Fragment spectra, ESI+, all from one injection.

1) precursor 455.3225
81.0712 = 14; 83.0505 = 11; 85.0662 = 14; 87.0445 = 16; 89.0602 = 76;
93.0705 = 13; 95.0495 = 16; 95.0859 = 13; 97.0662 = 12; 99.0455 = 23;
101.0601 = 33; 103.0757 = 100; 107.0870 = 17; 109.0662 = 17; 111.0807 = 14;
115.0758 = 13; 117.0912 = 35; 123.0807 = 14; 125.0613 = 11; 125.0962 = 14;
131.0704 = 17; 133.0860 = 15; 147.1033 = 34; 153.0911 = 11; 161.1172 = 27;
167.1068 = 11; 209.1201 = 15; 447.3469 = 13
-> Best ion formula, uncertain: C22H47O9+. Another ion of the same compound would help confirm this. tR 3.4 min.

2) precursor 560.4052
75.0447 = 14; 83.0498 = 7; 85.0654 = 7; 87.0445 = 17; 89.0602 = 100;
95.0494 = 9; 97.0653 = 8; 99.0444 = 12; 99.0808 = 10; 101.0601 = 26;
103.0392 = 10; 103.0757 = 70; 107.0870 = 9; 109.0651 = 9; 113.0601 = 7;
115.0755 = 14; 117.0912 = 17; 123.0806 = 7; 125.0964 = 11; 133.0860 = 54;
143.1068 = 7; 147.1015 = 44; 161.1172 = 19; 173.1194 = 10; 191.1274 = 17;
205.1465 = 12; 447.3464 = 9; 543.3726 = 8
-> Formula candidates: C30H59NO6P+ (score 0.15, explains 97%). By mass alone: 147.1015 C7H15O3+, 133.0860 C6H13O3+, 103.0757 C5H11O2+, 101.0601 C5H9O2+, 89.0602 C4H9O2+. Commonly read as 133.0860 (polyethylene glycol unit), 89.0602 (polyethylene glycol unit), though other structures fit. tR 3.4 min.

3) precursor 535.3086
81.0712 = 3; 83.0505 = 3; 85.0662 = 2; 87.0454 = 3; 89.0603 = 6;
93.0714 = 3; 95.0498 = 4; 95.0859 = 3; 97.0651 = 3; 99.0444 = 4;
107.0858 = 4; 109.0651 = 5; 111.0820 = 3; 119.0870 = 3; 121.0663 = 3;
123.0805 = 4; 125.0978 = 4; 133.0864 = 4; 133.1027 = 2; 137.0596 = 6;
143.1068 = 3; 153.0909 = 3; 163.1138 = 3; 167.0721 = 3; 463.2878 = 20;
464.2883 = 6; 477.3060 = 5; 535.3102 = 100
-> By mass alone: 133.0864 C6H13O3+, 109.0651 C7H9O+, 99.0444 C5H7O2+, 95.0498 C6H7O+, 89.0603 C4H9O2+. Commonly read as 133.0864 (polyethylene glycol unit), 89.0603 (polyethylene glycol unit), though other structures fit. tR 3.5 min.

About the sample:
Listed for the study as a whole: Homo sapiens, environmental samples
Acquired on: Orbitrap (Q-Exactive)
Study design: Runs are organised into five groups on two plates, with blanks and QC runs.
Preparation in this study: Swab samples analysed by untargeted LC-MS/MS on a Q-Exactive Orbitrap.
Material: swab
